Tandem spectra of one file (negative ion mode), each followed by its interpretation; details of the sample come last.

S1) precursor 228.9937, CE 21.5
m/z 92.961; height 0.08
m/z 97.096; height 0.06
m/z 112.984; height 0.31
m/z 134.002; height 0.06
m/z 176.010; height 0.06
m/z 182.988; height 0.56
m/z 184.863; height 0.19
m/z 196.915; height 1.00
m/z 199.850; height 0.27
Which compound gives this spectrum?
Reads as inorganic or metal-containing ion. Estimated probability 0.80. The spectrum may be mixed. Retention 23.4 min.

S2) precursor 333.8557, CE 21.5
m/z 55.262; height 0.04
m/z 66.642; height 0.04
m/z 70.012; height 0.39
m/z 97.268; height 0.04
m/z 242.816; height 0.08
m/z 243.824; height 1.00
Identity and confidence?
Reads as inorganic or metal-containing ion. This scan alone may not settle the call. Estimated probability 0.78. Retention 23.4 min.

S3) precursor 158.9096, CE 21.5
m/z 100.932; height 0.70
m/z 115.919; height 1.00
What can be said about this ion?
Reads as inorganic or metal-containing ion. Estimated probability 0.80. The spectrum may be mixed. Retention 23.4 min.

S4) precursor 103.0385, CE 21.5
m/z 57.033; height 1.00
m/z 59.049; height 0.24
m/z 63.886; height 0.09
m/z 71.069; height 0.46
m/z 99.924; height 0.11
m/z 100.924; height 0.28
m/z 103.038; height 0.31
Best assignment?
Mass differences fit CH2O2 to 57.033. The spectrum may be mixed. Retention 23.4 min.

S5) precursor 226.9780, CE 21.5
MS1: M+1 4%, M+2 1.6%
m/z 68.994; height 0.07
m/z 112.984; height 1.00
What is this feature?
Reads as inorganic or metal-containing ion. This scan alone may not settle the call. Estimated probability 0.78. Retention 23.4 min.

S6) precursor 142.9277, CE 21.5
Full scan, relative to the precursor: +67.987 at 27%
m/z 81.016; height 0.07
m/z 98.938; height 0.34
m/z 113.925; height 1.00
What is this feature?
Reads as inorganic or metal-containing ion. This scan alone may not settle the call. Estimated probability 0.78. Retention 23.4 min.

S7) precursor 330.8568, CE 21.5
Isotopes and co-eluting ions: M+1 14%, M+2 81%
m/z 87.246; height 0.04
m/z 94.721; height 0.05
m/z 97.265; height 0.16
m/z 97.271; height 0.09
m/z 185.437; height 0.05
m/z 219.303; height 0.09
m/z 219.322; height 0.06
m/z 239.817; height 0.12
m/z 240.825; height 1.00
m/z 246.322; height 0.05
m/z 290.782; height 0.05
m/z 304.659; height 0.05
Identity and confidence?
Reads as inorganic or metal-containing ion. This scan alone may not settle the call. Estimated probability 0.78. Retention 23.4 min.

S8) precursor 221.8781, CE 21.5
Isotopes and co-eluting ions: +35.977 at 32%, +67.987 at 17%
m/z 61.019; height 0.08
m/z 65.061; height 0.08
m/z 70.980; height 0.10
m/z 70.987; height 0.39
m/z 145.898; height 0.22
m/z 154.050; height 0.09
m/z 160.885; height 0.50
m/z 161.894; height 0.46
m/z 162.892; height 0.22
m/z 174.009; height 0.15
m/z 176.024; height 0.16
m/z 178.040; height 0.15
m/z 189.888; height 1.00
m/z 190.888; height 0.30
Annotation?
Reads as inorganic or metal-containing ion. Estimated probability 0.80. Retention 23.4 min.

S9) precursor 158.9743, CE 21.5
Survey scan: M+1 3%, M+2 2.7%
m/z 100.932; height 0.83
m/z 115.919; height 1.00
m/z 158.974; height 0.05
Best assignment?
Reads as inorganic or metal-containing ion. Estimated probability 0.80. Retention 23.4 min.

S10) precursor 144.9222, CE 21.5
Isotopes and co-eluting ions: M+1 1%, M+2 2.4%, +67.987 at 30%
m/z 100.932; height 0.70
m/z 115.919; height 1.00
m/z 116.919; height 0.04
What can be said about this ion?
Reads as inorganic or metal-containing ion. Estimated probability 0.80. Retention 23.4 min.

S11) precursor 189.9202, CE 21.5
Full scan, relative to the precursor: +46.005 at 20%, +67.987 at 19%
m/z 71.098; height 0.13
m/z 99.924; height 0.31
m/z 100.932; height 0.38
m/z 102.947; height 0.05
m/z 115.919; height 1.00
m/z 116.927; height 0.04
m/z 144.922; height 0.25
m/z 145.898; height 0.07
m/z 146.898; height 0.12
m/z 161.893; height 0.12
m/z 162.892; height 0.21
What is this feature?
Reads as inorganic or metal-containing ion. Estimated probability 0.80. Retention 23.4 min.

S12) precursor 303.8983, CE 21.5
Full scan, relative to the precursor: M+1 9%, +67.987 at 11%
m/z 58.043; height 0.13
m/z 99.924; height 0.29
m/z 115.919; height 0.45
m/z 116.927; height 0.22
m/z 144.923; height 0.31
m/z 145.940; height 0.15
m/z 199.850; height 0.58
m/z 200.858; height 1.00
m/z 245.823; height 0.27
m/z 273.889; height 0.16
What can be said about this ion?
Reads as inorganic or metal-containing ion. Estimated probability 0.80. Retention 23.4 min.

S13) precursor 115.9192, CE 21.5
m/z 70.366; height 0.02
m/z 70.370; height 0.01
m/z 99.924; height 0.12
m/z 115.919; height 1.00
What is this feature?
Reads as inorganic or metal-containing ion. This scan alone may not settle the call. Estimated probability 0.78. Retention 23.4 min.

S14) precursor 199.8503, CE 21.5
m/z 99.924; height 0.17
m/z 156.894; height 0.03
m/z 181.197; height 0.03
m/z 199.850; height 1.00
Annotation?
Reads as inorganic or metal-containing ion. This scan alone may not settle the call. Estimated probability 0.78. Retention 23.4 min.

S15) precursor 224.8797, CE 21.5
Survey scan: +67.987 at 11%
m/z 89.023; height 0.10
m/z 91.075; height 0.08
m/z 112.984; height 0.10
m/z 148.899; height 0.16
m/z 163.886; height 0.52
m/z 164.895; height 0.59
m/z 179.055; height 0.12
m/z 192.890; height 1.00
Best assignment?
Reads as inorganic or metal-containing ion. Estimated probability 0.80. Retention 23.4 min.

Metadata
Species: Solanum lycopersicum
MS platform: Thermo Q Exactive Plus Orbitrap
This injection: method: C30 reversed phase, negative mode; extract: isopropanol/chloroform/methanol lipid extraction; strain: Moneymaker; treatment: control (no waterlogging); material: roots; chromatography: Reversed phase; Thermo Accucore C30 (150 x 2.1mm,2.6um)
Data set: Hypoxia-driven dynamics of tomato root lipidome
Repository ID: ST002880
